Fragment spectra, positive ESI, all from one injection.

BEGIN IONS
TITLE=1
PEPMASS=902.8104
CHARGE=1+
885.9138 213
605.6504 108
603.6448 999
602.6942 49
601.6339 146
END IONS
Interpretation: Best ion formula, uncertain: C57H108NO6+. A better scan would help confirm this. Retention 4427 s.

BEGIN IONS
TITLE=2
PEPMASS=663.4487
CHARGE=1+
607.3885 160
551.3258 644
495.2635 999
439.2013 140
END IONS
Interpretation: Likely Tris(2,4-di-tert-butylphenyl)phosphate, CC(C)(C)c1ccc(OP(=O)(Oc2ccc(C(C)(C)C)cc2C(C)(C)C)Oc2ccc(C(C)(C)C)cc2C(C)(C)C)c(C(C)(C)C)c1 (C42H63O4P, [M+H]+). Class: Organic phosphoric acids and derivatives. Confidence 0.80. Retention 4406 s.
Peak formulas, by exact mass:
  439.2013 = C26H32O4P+
  495.2635 = C30H40O4P+
  551.3258 = C34H48O4P+
  607.3885 = C38H56O4P+ (C4H8 lost)
Chance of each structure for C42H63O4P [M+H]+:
  Tris(2,4-di-tert-butylphenyl)phosphate, CC(C)(C)c1ccc(OP(=O)(Oc2ccc(C(C)(C)C)cc2C(C)(C)C)Oc2ccc(C(C)(C)C)cc2C(C)(C)C)c(C(C)(C)C)c1 (0.80)
  tris(3,5-ditert-butylphenyl) phosphate, CC(C)(C)c1cc(OP(=O)(Oc2cc(C(C)(C)C)cc(C(C)(C)C)c2)Oc2cc(C(C)(C)C)cc(C(C)(C)C)c2)cc(C(C)(C)C)c1 (0.04)
  not listed (0.16)

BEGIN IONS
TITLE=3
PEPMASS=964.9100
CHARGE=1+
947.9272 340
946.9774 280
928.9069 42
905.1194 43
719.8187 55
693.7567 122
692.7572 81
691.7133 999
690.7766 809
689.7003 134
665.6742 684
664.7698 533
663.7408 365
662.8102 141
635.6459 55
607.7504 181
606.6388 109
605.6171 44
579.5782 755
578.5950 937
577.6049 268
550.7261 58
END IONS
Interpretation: Best ion formula, uncertain: C61H120NO6+. The selected precursor is its M+2 isotope peak. Retention 4413 s.

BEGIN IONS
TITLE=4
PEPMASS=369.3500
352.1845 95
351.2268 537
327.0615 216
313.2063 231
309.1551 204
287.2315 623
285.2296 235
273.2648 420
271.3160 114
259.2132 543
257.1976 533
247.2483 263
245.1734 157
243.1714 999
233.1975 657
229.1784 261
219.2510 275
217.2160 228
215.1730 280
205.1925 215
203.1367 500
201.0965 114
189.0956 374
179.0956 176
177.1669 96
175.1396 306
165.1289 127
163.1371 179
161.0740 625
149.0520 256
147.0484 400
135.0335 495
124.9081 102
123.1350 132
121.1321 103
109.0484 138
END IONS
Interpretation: Ion formula C27H45+; adduct and structure open. A better scan would help confirm this. Much of the strong signal is not assigned to this ion. Retention 4424 s.

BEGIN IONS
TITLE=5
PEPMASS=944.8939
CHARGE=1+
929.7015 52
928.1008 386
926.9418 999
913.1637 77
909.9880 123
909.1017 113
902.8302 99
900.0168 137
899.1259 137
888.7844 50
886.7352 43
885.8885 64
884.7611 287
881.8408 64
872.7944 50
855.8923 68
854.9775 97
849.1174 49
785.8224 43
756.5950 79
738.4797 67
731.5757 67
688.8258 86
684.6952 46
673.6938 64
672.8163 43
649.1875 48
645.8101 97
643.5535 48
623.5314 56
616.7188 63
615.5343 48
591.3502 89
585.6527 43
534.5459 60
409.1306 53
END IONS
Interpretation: Best ion formula, uncertain: C61H118NO5+. A better scan would help confirm this. Retention 4400 s.

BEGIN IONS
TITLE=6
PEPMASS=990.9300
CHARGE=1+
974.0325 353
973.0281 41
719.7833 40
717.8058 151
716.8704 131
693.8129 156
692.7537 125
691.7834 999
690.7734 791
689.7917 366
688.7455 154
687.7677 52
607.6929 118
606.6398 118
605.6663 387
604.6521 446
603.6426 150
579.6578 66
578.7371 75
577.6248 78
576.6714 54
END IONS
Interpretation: Best ion formula, uncertain: C63H122NO6+. The selected precursor is its M+2 isotope peak. Retention 4407 s.

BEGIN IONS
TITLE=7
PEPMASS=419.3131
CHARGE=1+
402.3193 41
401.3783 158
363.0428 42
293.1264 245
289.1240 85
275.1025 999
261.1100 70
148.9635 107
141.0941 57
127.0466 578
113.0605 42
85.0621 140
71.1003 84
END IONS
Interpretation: Ion formula C26H43O4+; adduct and structure open. A better scan would help confirm this. Much of the strong signal is not assigned to this ion. Retention 4419 s.

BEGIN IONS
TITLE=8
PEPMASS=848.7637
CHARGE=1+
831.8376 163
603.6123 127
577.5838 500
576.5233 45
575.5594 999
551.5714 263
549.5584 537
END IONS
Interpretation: Best ion formula, uncertain: C53H102NO6+. A better scan would help confirm this. Confidence 0.73. Retention 4421 s.
Peak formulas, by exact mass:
  549.5584 = C37H73O2+
  551.5714 = C37H75O2+

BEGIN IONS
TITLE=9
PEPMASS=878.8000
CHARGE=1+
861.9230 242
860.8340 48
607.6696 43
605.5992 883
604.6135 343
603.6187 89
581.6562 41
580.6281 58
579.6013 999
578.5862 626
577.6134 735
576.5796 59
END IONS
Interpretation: Best ion formula, uncertain: C55H106NO6+. The selected precursor is its M+2 isotope peak. Retention 4431 s.

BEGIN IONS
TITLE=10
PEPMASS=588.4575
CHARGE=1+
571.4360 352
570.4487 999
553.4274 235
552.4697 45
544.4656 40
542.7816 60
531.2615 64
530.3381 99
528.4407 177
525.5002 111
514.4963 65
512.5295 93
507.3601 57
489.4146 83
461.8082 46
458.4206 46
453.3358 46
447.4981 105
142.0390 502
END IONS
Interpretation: Best ion formula, uncertain: C36H62NO5+. Confidence 0.52. Retention 4423 s.
Peak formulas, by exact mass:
  458.4206 = C27H56NO4+
  528.4407 = C34H58NO3+ (C2H4O2 lost)
  570.4487 = C36H60NO4+ (H2O lost)
  571.4360 = C36H59O5+ (NH3 lost)

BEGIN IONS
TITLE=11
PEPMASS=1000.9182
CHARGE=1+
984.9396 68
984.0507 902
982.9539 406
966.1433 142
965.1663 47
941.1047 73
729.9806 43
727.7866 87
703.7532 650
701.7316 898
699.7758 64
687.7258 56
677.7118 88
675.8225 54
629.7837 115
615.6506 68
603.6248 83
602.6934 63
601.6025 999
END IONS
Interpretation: Best ion formula, uncertain: C64H122NO6+. A better scan would help confirm this. Retention 4402 s.

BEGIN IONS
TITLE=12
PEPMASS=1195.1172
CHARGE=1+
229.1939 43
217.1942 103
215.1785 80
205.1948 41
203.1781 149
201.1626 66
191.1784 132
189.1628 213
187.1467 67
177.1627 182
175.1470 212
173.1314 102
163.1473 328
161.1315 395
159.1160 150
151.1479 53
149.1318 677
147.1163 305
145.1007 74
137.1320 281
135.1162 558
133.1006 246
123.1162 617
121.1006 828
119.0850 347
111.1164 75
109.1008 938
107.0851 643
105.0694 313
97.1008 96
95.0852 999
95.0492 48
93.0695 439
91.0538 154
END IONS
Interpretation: Fragments with one fitting formula: 173.1314 C13H17+, 163.1473 C12H19+, 161.1315 C12H17+, 159.1160 C12H15+, 151.1479 C11H19+, 149.1318 C11H17+, 147.1163 C11H15+, 145.1007 C11H13+, 137.1320 C10H17+, 135.1162 C10H15+, 133.1006 C10H13+, 123.1162 C9H15+, 121.1006 C9H13+, 119.0850 C9H11+, 111.1164 C8H15+, 109.1008 C8H13+, 107.0851 C8H11+, 105.0694 C8H9+, 97.1008 C7H13+, 95.0852 C7H11+, 93.0695 C7H9+, 91.0538 C7H7+. No formula scored well. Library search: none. Retention 4427 s.

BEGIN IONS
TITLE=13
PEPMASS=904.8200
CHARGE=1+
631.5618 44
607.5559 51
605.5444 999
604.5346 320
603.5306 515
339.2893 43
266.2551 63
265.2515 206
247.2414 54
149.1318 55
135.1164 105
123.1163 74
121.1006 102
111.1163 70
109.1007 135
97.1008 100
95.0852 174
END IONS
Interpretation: Best ion formula, uncertain: C57H108NO6+. The selected precursor is its M+2 isotope peak. Confidence 0.61. Retention 4410 s.

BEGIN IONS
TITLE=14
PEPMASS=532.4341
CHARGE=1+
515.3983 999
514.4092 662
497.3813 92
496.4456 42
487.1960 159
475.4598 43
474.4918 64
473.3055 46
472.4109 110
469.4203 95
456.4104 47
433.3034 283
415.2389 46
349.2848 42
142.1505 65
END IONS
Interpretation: Best ion formula, uncertain: C33H58NO4+. A better scan would help confirm this. Retention 4414 s.

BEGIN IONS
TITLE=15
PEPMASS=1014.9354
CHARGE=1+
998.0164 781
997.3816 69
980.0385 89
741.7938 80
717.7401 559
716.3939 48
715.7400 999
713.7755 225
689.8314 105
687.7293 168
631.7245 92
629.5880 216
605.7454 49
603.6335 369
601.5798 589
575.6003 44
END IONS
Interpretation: Best ion formula, uncertain: C65H124NO6+. Retention 4409 s.

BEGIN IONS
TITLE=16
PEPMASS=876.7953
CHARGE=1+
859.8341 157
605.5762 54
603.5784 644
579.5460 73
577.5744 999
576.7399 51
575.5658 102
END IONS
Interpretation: Ion formula C55H106NO6+; adduct and structure open. Class: Glycerolipids. A better scan would help confirm this. Confidence 0.98. Retention 4426 s.

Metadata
Source: Mus musculus
Mass spectrometer: LTQ Orbitrap Velos
Study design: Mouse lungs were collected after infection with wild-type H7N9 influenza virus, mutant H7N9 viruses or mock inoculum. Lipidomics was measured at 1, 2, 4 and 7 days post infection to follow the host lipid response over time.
Run details: material: lung; treatment: mock infection (PBS); time: 1 days; method: lipidomics LC-MS/MS positive mode, LTQ Orbitrap Velos
Title: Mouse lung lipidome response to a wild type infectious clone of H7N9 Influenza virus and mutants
